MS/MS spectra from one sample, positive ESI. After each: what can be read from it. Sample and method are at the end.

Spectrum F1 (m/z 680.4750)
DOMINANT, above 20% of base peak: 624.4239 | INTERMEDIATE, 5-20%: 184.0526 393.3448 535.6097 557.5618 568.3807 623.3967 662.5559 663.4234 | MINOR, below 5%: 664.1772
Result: Candidate ion formulas, none certain: C42H67NO4P+ (37% of fragment height). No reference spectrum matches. tR 47.0 min.

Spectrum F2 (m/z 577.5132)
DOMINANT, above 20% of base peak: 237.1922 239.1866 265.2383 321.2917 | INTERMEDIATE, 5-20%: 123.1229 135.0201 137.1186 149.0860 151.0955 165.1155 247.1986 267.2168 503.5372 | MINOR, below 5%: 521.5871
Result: Tentative composition C37H69O4+. A better scan would help confirm this. tR 45.6 min.

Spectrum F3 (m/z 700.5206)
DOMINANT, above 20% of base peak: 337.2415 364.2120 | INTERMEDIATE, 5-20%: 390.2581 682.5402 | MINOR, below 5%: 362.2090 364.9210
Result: Tentative composition C39H75NO7P+. A better scan would help confirm this. Confidence 0.73. tR 44.7 min.

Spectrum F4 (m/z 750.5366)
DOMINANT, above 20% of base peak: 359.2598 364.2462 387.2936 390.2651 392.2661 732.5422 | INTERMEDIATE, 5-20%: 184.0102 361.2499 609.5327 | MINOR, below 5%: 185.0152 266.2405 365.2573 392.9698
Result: Tentative composition C43H77NO7P+. Confidence 0.79. tR 46.4 min.

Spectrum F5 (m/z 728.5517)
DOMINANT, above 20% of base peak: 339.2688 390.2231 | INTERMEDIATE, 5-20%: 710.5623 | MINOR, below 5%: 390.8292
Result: Tentative composition C41H79NO7P+. tR 48.0 min.

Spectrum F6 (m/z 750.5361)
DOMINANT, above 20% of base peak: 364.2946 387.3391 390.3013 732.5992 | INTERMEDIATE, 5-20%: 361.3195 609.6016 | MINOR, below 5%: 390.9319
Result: Tentative composition C43H77NO7P+. A better scan would help confirm this. Confidence 0.81. tR 44.3 min.

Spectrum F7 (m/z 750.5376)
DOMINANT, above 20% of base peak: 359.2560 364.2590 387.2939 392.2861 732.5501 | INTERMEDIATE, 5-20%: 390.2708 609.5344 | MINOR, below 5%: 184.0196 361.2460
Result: Ion formula C43H77NO7P+; adduct and structure open. tR 45.3 min.

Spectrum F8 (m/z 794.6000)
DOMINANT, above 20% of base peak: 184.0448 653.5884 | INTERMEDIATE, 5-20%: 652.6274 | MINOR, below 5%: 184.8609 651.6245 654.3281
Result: Tentative composition C46H85NO7P+. A better scan would help confirm this. tR 44.5 min.

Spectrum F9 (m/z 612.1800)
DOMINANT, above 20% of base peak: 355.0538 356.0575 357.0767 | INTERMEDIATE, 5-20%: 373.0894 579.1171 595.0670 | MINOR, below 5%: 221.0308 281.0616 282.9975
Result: Reads as siloxane background ion. A better scan would help confirm this. Confidence 0.93. tR 47.3 min.

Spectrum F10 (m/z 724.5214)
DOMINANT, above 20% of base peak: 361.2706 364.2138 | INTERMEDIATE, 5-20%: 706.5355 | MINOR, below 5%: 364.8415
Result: Tentative composition C41H75NO7P+. Class: Glycerophospholipids. A better scan would help confirm this. Confidence 0.86. tR 46.6 min.

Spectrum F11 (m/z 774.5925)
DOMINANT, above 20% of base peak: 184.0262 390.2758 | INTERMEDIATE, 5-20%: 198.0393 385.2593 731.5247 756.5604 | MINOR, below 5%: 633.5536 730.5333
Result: Tentative composition C43H85NO8P+. A better scan would help confirm this. Confidence 0.64. tR 44.2 min.

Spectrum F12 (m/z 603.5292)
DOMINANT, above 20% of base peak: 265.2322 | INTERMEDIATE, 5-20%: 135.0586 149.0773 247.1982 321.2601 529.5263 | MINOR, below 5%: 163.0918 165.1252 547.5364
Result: Tentative composition C39H71O4+. A better scan would help confirm this. tR 45.7 min.

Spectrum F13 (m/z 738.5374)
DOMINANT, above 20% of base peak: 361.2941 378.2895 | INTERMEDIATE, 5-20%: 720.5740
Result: Tentative composition C42H77NO7P+. Confidence 0.69. tR 46.0 min.

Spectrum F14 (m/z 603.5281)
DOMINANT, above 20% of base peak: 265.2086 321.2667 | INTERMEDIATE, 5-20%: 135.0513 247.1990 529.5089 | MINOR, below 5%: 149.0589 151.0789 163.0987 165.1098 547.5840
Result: Tentative composition C39H71O4+. A better scan would help confirm this. Much of the strong signal is not assigned to this ion. tR 44.7 min.

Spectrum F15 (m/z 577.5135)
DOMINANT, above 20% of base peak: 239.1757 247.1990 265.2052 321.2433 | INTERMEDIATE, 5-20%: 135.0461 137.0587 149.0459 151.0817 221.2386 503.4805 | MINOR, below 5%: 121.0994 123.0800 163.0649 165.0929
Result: Ion formula C37H69O4+; adduct and structure open. A better scan would help confirm this. tR 44.6 min.

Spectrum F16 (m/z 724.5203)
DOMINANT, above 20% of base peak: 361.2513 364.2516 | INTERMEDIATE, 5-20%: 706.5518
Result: Tentative composition C41H75NO7P+. A better scan would help confirm this. tR 44.4 min.

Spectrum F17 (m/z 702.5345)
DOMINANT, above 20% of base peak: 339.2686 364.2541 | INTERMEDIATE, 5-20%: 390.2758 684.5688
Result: Tentative composition C39H77NO7P+. A better scan would help confirm this. tR 47.8 min.

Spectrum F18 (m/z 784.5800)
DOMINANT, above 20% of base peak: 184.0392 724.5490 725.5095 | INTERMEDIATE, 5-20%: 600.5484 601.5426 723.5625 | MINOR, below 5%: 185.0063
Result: Precursor loses C3H9N to 725.5095. Tentative composition C44H83NO8P+. tR 44.1 min.

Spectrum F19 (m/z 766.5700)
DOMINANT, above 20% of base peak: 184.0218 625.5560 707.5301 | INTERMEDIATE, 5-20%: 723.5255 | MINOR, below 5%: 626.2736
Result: Tentative composition C44H81NO7P+. A better scan would help confirm this. tR 47.5 min.

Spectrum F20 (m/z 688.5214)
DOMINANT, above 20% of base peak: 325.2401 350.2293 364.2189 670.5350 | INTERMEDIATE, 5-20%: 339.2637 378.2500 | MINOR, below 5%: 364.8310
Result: Ion formula C38H75NO7P+; adduct and structure open. A better scan would help confirm this. tR 45.5 min.

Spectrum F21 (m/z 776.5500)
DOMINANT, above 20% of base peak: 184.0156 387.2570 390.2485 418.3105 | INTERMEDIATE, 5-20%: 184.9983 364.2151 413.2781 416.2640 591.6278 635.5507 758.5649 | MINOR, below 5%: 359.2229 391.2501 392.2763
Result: Ion formula C45H79NO7P+; adduct and structure open. A better scan would help confirm this. Confidence 0.93. tR 45.5 min.

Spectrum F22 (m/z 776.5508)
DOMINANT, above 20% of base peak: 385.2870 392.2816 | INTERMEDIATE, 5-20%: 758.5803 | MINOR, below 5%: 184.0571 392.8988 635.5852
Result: Tentative composition C45H79NO7P+. A better scan would help confirm this. Confidence 0.74. tR 47.6 min.

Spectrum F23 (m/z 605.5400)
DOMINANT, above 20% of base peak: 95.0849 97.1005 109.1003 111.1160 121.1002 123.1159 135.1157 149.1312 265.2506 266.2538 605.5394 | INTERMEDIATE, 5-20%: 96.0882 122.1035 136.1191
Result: Fragments with one fitting formula: 135.1157 C10H15+, 121.1002 C9H13+, 109.1003 C8H13+, 97.1005 C7H13+, 95.0849 C7H11+. Formula: undetermined. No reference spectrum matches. tR 45.5 min.

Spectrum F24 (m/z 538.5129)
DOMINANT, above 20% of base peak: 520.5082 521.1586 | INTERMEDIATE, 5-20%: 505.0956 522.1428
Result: Tentative composition C34H68NO3+. A better scan would help confirm this. tR 44.1 min.

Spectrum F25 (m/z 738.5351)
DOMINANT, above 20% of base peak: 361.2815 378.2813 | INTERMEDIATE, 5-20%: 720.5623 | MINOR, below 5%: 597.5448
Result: Tentative composition C42H77NO7P+. tR 44.9 min.

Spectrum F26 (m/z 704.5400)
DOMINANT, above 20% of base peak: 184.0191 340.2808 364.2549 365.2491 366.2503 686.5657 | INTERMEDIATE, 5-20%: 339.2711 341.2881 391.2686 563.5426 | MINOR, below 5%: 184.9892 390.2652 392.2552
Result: Tentative composition C42H74NO7+. A better scan would help confirm this. tR 48.1 min.

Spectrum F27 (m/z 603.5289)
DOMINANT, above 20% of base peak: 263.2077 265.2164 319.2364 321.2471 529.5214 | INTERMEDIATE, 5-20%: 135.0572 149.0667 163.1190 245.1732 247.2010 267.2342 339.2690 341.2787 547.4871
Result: Tentative composition C39H71O4+. A better scan would help confirm this. tR 47.1 min.

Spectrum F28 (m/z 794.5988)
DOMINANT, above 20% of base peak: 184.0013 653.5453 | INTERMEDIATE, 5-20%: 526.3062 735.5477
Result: Tentatively the lipid PC 38:3 (C46H86NO8P, [M+H-H2O]+). Confidence 0.54. tR 47.6 min.

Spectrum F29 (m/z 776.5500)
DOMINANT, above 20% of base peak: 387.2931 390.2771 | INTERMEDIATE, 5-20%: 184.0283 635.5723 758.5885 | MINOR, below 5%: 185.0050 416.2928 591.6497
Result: Tentative composition C45H79NO7P+. A better scan would help confirm this. Confidence 0.71. tR 44.5 min.

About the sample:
Organism or sample type: Homo sapiens
Instrument: LTQ Orbitrap Velos
Preparation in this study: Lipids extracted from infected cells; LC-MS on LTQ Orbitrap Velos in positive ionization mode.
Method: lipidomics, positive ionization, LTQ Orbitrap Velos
Time: 72 h post-infection
Dose: MOI 5
Treatment: mock infection
Strain: 2B4
Material: cells
Dataset: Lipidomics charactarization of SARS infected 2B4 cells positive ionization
